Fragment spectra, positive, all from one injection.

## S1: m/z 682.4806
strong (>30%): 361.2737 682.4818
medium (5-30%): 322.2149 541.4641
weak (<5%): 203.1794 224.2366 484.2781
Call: Fragments: 541.4641 C36H61O3+, 361.2737 C23H37O3+. Tentative composition C38H69NO7P+. tR 5.7 min.

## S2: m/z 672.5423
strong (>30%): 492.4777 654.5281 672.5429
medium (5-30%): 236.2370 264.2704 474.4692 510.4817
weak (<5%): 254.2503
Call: Losses from the precursor: H2O to 654.5281, C6H12O6 to 492.4777. Peaks explained: 654.5281 C38H72NO7+, 492.4777 C32H62NO2+, 474.4692 C32H60NO+, 236.2370 C16H30N+. Likely the lipid HexCer 32:1;O2 (C38H73NO8, [M+H]+). (p = 0.78). tR 5.5 min.

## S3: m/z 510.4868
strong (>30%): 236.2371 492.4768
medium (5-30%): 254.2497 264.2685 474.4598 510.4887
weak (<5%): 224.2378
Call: Losses from the precursor: H2O to 492.4768. Main product ions: 492.4768 C32H62NO2+, 264.2685 C18H34N+, 236.2371 C16H30N+, 224.2378 C15H30N+. Tentatively the lipid Cer 32:1;O2 (C32H63NO3, [M+H]+). (p = 0.65). tR 6.2 min.

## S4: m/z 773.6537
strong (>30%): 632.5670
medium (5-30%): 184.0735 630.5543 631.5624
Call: Likely the lipid SM 39:1;O2 (C44H89N2O6P, [M+H]+). A better scan would help confirm this. (p = 0.77). tR 7.3 min.

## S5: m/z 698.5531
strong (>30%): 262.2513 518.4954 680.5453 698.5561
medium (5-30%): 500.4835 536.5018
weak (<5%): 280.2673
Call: Fragment formulas: 680.5453 C40H74NO7+, 518.4954 C34H64NO2+. Tentatively the lipid HexCer 34:2;O2 (C40H75NO8, [M+H]+). (p = 0.52). tR 5.6 min.

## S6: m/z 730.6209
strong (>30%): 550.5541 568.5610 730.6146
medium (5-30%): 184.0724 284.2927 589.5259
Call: Losses from the precursor: C6H12O6 to 550.5541. Composition C42H84NO8+; not identified further. tR 7.0 min.

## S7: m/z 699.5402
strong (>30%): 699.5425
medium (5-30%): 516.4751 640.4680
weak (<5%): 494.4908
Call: Losses from the precursor: C3H9N to 640.4680. Fragments: 640.4680 C34H68NNaO6P+, 494.4908 C32H64NO2+. Ion C37H77N2NaO6P+, likely [M+Na]+ of C37H77N2O6P; structure open. (p = 0.96). tR 5.4 min.

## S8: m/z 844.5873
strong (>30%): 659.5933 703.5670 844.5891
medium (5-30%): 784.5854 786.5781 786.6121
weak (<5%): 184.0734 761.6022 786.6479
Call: Losses from the precursor: C2H8NO4P to 703.5670. Tentative composition C49H83NO8P+. A better scan would help confirm this. (p = 0.80). tR 7.1 min.

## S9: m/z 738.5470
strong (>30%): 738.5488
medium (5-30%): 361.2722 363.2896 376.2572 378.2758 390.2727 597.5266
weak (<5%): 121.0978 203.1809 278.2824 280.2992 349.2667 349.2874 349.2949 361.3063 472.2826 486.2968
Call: Losses from the precursor: C2H8NO4P to 597.5266. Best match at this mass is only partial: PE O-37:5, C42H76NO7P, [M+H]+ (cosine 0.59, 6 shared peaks). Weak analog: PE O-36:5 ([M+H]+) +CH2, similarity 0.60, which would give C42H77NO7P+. tR 6.9 min.

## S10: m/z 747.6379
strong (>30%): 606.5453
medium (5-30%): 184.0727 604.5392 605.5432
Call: Tentative formulas, best first: C42H88N2O6P+ (score 0.45, explains 100%). tR 6.9 min.

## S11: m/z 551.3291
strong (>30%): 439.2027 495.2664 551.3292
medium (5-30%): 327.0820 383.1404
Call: Losses from the precursor: C4H8 to 495.2664. Main product ions: 495.2664 C30H40O4P+, 439.2027 C26H32O4P+, 383.1404 C22H24O4P+. [M+H]+ of C34H47O4P; best candidate, uncertain: bis(2,4-ditert-butylphenyl) phenyl phosphate, CC(C)(C)c1ccc(OP(=O)(Oc2ccccc2)Oc2ccc(C(C)(C)C)cc2C(C)(C)C)c(C(C)(C)C)c1. Class: Organic phosphoric acids and derivatives. (p = 0.55). tR 5.6 min.
Ranked candidates for C34H47O4P [M+H]+: bis(2,4-ditert-butylphenyl) phenyl phosphate, CC(C)(C)c1ccc(OP(=O)(Oc2ccccc2)Oc2ccc(C(C)(C)C)cc2C(C)(C)C)c(C(C)(C)C)c1, p=0.55; other, p=0.45

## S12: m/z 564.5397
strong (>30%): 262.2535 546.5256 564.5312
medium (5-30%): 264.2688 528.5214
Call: Fragments: 546.5256 C36H68NO2+, 264.2688 C18H34N+, 262.2535 C18H32N+. Tentatively the lipid Cer 36:2;O2 (C36H69NO3, [M+H]+). (p = 0.58). tR 7.0 min.

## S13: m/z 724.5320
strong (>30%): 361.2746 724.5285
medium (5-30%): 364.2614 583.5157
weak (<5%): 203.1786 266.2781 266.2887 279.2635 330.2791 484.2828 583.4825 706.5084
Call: Fragments: 484.2828 C25H43NO6P+, 361.2746 C23H37O3+, 203.1786 C15H23+. Tentatively the lipid PE O-36:5 (C41H74NO7P, [M+H]+). (p = 0.58). tR 6.7 min.

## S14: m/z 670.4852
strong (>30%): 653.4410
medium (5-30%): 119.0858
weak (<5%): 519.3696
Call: Fragments with one fitting formula: 119.0858 C9H11+. Tentative formulas, best first: C44H64NO4+ (score 0.11, explains 95%). tR 5.4 min.

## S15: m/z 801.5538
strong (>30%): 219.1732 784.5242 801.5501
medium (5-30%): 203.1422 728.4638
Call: Losses from the precursor: NH3 to 784.5242. Assigned ions: 784.5242 C48H70N3O6+, 728.4638 C44H62N3O6+, 219.1732 C15H23O+. [M+NH4]+ of C48H69N3O6; best candidate, uncertain: Irganox 3114, CC(C)(C)c1cc(Cn2c(=O)n(Cc3cc(C(C)(C)C)c(O)c(C(C)(C)C)c3)c(=O)n(Cc3cc(C(C)(C)C)c(O)c(C(C)(C)C)c3)c2=O)cc(C(C)(C)C)c1O. Class: Benzene and substituted derivatives. (p = 0.66). tR 5.6 min.
Ranked candidates for C48H69N3O6 [M+NH4]+: Irganox 3114, CC(C)(C)c1cc(Cn2c(=O)n(Cc3cc(C(C)(C)C)c(O)c(C(C)(C)C)c3)c(=O)n(Cc3cc(C(C)(C)C)c(O)c(C(C)(C)C)c3)c2=O)cc(C(C)(C)C)c1O, p=0.66; other, p=0.34

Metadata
Source: Homo sapiens
Medium: delipidated serum DMEM
Treatment: oleic acid 200 uM
Strain: HuH-7 Lok
Material: cultured hepatoma cells
Genotype: GCKR wild-type overexpression
Method: positive mode QTOF lipidomics
Time: 24 h
Study: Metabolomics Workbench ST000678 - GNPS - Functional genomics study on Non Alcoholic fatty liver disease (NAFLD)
